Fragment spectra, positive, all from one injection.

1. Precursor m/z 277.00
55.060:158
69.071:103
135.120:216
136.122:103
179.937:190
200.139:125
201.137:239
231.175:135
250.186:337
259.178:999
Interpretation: Reads as inorganic or metal-containing ion. A better scan would help confirm this. It comes off at 654 s.

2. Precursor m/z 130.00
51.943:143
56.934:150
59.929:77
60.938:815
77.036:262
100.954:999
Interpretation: Reads as inorganic or metal-containing ion. A better scan would help confirm this. It comes off at 655 s.

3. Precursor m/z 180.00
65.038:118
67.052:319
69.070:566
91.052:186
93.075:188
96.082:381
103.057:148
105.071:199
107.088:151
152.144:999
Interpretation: Reads as inorganic or metal-containing ion. A better scan would help confirm this. It comes off at 655 s.

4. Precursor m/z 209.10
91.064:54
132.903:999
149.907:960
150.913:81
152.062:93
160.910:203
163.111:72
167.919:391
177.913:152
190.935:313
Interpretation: Reads as inorganic or metal-containing ion. The spectrum may be mixed. It comes off at 655 s.

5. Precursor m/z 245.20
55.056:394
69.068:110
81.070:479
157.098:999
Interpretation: Reads as inorganic or metal-containing ion. A better scan would help confirm this. It comes off at 655 s.

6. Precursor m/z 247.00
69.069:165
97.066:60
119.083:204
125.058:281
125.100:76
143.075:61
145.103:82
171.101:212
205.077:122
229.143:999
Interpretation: Reads as inorganic or metal-containing ion. A better scan would help confirm this. It comes off at 655 s.

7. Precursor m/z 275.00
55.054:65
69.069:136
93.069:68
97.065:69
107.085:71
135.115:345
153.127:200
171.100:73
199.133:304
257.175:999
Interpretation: No confident formula. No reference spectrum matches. It comes off at 655 s.

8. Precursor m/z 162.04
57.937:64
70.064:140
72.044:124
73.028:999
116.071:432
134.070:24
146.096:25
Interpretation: By mass alone: 73.028 C3H5O2+, 72.044 C3H6NO+. No confident formula. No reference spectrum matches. It comes off at 655 s.

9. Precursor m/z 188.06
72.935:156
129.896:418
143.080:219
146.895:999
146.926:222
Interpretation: Reads as inorganic or metal-containing ion. A better scan would help confirm this. It comes off at 656 s.

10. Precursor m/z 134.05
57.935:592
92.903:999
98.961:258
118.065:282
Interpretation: Reads as inorganic or metal-containing ion. A better scan would help confirm this. It comes off at 656 s.

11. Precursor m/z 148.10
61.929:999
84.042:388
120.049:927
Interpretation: Reads as inorganic or metal-containing ion. A better scan would help confirm this. It comes off at 656 s.

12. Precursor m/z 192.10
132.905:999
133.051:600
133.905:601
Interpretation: Reads as inorganic or metal-containing ion. A better scan would help confirm this. It comes off at 656 s.

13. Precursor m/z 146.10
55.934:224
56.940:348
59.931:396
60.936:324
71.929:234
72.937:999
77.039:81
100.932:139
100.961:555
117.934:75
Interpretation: Reads as inorganic or metal-containing ion. It comes off at 656 s.

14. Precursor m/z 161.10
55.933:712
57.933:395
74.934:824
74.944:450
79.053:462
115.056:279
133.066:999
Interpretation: Reads as inorganic or metal-containing ion. A better scan would help confirm this. It comes off at 657 s.

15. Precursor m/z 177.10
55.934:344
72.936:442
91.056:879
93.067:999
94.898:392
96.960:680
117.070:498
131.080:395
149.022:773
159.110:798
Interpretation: Reads as inorganic or metal-containing ion. A better scan would help confirm this. It comes off at 657 s.

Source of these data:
Sample origin: Mus musculus
Mass spectrometer: ABI Sciex 5600 TripleTOF
Treatment: none (chow diet)
Genotype: wild type
Material: serum
Dataset: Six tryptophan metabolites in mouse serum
